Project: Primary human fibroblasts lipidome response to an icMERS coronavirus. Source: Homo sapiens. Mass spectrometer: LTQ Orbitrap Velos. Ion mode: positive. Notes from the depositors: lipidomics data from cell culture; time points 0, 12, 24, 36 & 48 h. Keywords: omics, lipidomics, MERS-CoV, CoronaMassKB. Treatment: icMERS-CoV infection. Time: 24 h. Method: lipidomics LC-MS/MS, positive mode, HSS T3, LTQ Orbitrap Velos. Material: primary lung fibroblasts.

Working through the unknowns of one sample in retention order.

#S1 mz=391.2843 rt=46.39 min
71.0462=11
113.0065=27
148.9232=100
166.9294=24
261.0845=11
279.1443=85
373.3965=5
Best ion formula, uncertain: C24H39O4+. This scan alone may not settle the call. Much of the strong signal is not assigned to this ion.

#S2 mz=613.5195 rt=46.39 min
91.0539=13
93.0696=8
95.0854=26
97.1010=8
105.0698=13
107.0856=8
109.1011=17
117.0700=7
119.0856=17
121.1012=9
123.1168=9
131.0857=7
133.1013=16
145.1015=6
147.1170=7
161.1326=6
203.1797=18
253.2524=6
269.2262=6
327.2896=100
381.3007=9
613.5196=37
Peaks explained: 327.2896 C20H39O3+, 203.1797 C15H23+, 119.0856 C9H11+, 95.0854 C7H11+. Best ion formula, uncertain: C40H69O4+.

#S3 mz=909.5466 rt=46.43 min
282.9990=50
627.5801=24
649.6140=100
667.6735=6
C47H83NaO13P+; most likely C47H83O13P as [M+Na]+. No structure assigned. This scan alone may not settle the call.

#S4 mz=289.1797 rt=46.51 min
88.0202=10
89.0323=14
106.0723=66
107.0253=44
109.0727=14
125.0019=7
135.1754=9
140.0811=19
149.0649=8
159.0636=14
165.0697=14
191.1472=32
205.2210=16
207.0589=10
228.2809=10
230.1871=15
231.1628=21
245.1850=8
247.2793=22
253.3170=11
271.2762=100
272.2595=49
Best ion formula, uncertain: C18H25O3+. This ion alone may not settle the call. Much of the strong signal is not assigned to this ion.

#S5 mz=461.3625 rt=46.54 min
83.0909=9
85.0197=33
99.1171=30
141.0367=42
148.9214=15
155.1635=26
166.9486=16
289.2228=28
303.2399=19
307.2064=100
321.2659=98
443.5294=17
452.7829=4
Composition C29H49O4+; not identified further. This scan alone may not settle the call. Much of the strong signal is not assigned to this ion.

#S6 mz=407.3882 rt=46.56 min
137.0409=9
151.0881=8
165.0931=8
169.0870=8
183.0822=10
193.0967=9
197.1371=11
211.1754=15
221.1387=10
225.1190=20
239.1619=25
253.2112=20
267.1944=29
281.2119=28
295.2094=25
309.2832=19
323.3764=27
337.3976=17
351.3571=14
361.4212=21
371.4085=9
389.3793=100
Likely the lipid FA 27:2 (C27H50O2, [M+H]+). Much of the strong signal is not assigned to this ion.

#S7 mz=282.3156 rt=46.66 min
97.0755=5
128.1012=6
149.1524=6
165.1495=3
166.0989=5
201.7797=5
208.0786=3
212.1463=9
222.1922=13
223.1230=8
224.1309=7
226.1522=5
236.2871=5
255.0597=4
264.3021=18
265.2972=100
Best ion formula, uncertain: C19H40N+. This scan alone may not settle the call. Much of the strong signal is not assigned to this ion.

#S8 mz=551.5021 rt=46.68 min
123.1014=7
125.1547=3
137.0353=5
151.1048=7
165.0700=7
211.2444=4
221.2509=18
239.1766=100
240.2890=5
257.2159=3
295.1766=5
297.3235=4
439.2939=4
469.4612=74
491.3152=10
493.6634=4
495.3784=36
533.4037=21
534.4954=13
Composition C35H67O4+; not identified further. This scan alone may not settle the call. Much of the strong signal is not assigned to this ion.

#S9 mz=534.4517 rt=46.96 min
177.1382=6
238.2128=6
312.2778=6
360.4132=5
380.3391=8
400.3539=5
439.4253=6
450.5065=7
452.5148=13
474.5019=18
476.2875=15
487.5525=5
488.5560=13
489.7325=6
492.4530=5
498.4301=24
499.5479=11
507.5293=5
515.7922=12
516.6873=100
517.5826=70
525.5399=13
Composition C33H60NO4+; not identified further. This scan alone may not settle the call. Much of the strong signal is not assigned to this ion.

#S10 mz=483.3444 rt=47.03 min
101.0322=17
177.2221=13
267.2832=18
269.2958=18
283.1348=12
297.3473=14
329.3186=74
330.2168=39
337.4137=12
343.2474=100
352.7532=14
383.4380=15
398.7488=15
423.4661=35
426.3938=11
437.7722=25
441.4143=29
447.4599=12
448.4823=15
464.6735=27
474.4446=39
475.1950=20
Composition C29H48NaO4+; not identified further. This scan alone may not settle the call.

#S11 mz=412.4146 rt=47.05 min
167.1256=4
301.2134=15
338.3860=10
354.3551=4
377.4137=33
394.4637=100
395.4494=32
Best ion formula, uncertain: C26H54NO2+. This scan alone may not settle the call. Much of the strong signal is not assigned to this ion.

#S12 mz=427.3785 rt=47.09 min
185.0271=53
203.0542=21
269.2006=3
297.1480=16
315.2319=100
Composition C26H51O4+; not identified further. This scan alone may not settle the call. Much of the strong signal is not assigned to this ion.

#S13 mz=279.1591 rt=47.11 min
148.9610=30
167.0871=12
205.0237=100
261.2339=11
Composition C16H23O4+; not identified further. This scan alone may not settle the call. Much of the strong signal is not assigned to this ion.

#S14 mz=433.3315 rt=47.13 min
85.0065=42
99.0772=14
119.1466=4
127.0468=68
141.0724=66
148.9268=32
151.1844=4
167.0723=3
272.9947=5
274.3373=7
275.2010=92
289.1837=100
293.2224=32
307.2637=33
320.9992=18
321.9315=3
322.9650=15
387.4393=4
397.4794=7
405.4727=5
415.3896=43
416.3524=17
Best ion formula, uncertain: C27H45O4+. Much of the strong signal is not assigned to this ion.

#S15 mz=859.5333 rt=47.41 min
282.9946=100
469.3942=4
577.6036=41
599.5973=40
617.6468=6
Best ion formula, uncertain: C43H81NaO13P+. This scan alone may not settle the call.

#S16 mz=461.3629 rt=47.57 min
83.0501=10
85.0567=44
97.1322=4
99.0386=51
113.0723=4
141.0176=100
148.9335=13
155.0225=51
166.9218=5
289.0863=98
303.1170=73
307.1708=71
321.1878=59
Assigned ions: 141.0176 C6H5O4+, 83.0501 C5H7O+. Best ion formula, uncertain: C29H49O4+. Much of the strong signal is not assigned to this ion.

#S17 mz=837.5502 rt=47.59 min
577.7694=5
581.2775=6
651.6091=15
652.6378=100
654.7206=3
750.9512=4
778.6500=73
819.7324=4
Best ion formula, uncertain: C43H82O13P+. This ion alone may not settle the call. Much of the strong signal is not assigned to this ion.

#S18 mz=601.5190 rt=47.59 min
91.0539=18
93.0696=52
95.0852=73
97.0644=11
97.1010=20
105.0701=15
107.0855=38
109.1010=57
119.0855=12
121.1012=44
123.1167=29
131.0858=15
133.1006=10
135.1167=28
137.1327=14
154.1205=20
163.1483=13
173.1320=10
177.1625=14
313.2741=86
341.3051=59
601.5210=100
Fragments: 341.3051 C21H41O3+, 313.2741 C19H37O3+, 121.1012 C9H13+, 109.1010 C8H13+, 95.0852 C7H11+, 93.0696 C7H9+. Best ion formula, uncertain: C39H69O4+.

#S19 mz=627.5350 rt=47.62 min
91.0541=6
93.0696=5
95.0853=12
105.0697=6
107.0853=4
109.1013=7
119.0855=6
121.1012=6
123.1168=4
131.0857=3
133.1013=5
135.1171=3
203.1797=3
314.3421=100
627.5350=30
Main product ions: 121.1012 C9H13+, 119.0855 C9H11+, 109.1013 C8H13+, 105.0697 C8H9+, 95.0853 C7H11+, 91.0541 C7H7+. Best ion formula, uncertain: C41H71O4+. Much of the strong signal is not assigned to this ion.

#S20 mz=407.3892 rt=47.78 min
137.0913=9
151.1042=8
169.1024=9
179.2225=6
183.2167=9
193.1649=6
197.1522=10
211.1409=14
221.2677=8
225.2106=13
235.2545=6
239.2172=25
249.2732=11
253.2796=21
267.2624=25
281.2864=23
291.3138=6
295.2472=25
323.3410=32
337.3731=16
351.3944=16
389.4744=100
Composition C27H51O2+; not identified further. This scan alone may not settle the call. Much of the strong signal is not assigned to this ion.

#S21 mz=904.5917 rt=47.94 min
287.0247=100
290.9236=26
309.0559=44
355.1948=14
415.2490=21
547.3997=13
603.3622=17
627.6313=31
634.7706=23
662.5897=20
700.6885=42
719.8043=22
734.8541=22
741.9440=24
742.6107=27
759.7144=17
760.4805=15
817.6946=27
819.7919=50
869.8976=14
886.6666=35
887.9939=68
Fragments: 742.6107 C43H85NO6P+, 662.5897 C45H76NO2+, 415.2490 C25H35O5+. Best ion formula, uncertain: C47H87NO13P+.

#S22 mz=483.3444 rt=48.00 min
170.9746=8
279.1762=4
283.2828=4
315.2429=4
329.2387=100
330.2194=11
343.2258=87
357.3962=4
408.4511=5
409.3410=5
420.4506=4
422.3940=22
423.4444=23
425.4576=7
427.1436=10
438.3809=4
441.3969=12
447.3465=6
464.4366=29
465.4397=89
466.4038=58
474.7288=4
Composition C29H48NaO4+; not identified further. This ion alone may not settle the call.
